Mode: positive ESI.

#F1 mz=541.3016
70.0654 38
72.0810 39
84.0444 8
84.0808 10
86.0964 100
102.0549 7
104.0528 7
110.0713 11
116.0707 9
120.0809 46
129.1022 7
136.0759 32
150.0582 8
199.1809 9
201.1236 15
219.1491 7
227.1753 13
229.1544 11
By mass alone: 120.0809 C8H10N+, 116.0707 C5H10NO2+, 102.0549 C4H8NO2+, 86.0964 C5H12N+, 84.0808 C5H10N+, 84.0444 C4H6NO+, 72.0810 C4H10N+, 70.0654 C4H8N+. Possible markers: 120.0809 (phenylalanine immonium), 86.0964 (leucine or isoleucine immonium), 70.0654 (proline immonium). No confident formula. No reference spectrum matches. It comes off at 185 s.

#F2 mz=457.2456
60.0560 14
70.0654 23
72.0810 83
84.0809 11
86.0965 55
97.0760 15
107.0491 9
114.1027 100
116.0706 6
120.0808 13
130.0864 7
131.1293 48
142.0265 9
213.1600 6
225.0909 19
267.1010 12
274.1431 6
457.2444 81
By mass alone: 131.1293 C5H15N4+, 120.0808 C8H10N+, 116.0706 C5H10NO2+, 97.0760 C5H9N2+, 86.0965 C5H12N+, 84.0809 C5H10N+, 72.0810 C4H10N+, 70.0654 C4H8N+. Possible markers: 86.0965 (leucine or isoleucine immonium), 70.0654 (proline immonium). Tentative formulas, best first: C24H33N4O5+ (100% of fragment height); C21H37N4O5S+ (100% of fragment height); C29H33N2O3+ (96% of fragment height). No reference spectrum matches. It comes off at 185 s.

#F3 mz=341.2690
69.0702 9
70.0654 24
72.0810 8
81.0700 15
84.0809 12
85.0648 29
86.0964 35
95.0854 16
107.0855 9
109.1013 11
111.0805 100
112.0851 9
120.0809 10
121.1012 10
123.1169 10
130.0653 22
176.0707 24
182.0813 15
By mass alone: 130.0653 C9H8N+, 123.1169 C9H15+, 109.1013 C8H13+, 95.0854 C7H11+, 86.0964 C5H12N+, 84.0809 C5H10N+, 81.0700 C6H9+, 70.0654 C4H8N+. Possible markers: 130.0653 (indole methylene), 86.0964 (leucine or isoleucine immonium), 70.0654 (proline immonium). No confident formula. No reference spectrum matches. It comes off at 186 s.

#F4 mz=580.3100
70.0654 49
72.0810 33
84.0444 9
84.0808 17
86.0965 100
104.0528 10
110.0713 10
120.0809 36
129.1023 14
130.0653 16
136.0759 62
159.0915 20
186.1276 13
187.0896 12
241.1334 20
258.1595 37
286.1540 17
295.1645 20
By mass alone: 130.0653 C9H8N+, 120.0809 C8H10N+, 86.0965 C5H12N+, 84.0808 C5H10N+, 84.0444 C4H6NO+, 72.0810 C4H10N+, 70.0654 C4H8N+. Possible markers: 130.0653 (indole methylene), 120.0809 (phenylalanine immonium), 86.0965 (leucine or isoleucine immonium). No confident formula. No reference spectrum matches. It comes off at 187 s.

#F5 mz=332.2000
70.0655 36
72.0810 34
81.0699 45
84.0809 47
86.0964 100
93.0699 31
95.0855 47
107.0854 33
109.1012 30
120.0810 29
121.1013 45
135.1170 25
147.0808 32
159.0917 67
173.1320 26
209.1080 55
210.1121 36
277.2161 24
By mass alone: 107.0854 C8H11+, 95.0855 C7H11+, 93.0699 C7H9+, 86.0964 C5H12N+, 84.0809 C5H10N+, 81.0699 C6H9+, 72.0810 C4H10N+, 70.0655 C4H8N+. Possible markers: 86.0964 (leucine or isoleucine immonium), 84.0809 (lysine or pipecolate immonium), 70.0655 (proline immonium). Tentative formulas, best first: C15H30N3O3S+ (92% of fragment height). Top candidate: [M+H]+ of C15H29N3O3S. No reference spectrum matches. It comes off at 187 s.

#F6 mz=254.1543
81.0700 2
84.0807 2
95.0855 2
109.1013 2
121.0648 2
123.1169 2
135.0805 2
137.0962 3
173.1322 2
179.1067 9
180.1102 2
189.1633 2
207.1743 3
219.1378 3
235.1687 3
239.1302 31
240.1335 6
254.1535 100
Fragment formulas: 137.0962 C9H13O+, 95.0855 C7H11+, 81.0700 C6H9+. Best ion formula, uncertain: C17H20NO+. It comes off at 189 s.

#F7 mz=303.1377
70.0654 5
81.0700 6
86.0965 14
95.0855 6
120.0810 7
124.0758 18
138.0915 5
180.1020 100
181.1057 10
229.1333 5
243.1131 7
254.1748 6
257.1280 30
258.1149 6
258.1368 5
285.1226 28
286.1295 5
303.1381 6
Best ion formula, uncertain: C13H23N2O4S+. It comes off at 189 s.

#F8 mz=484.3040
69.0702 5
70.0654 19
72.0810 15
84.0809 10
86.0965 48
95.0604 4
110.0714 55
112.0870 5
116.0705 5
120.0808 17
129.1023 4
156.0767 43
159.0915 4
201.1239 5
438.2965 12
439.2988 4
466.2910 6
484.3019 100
Mass differences fit CH2O2 to 438.2965. Likely formula C24H41N3O7 ([M+H]+, ion C24H42N3O7+). Class: Carboxylic acids and derivatives. A better scan would help confirm this. It comes off at 189 s.

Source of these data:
Species: Mus musculus
Mass spectrometer: Q Exactive
Study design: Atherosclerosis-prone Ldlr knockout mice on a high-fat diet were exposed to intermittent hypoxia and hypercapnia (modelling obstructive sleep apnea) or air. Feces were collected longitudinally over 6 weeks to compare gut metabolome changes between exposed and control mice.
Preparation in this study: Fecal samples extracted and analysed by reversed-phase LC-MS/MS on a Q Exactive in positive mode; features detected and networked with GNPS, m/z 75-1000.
Treatment: air (control)
Method: RPLC positive mode Q Exactive
Medium: high-fat diet
Health: healthy
Material: feces
Time: age 10 weeks
Genotype: Ldlr knockout
Study: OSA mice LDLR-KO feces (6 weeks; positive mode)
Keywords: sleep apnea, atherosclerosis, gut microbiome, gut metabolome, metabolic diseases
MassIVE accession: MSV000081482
